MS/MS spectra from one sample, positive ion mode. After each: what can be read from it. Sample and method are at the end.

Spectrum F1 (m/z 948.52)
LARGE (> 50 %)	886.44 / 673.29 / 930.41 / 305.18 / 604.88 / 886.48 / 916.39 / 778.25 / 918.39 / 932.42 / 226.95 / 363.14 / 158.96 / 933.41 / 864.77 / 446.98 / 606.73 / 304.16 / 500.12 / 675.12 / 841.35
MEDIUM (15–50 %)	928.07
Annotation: Ion formula C46H86Cl4N3O8+; adduct and structure open. This ion alone may not settle the call. Retention 8.0 min.

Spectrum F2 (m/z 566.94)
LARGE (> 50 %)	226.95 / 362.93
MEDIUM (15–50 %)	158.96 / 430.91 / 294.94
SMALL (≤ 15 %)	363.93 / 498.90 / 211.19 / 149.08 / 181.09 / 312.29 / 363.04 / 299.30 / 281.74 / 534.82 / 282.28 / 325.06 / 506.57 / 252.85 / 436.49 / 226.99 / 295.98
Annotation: Reads as inorganic or metal-containing ion. This scan alone may not settle the call. Retention 10.8 min.

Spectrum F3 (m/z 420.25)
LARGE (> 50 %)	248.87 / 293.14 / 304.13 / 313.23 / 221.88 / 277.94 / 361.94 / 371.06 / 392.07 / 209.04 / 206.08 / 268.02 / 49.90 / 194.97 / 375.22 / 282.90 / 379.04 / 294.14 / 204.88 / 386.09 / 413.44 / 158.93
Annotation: Ion formula probably C25H35NNaO3+. This ion alone may not settle the call. Retention 6.4 min.

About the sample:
Source: Cyanobacteria
Acquired on: maXis
Preparation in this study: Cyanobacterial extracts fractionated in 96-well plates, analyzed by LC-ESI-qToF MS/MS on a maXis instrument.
Method: LC-ESI-qToF MS/MS, maXis
Project: Cyanobacteria
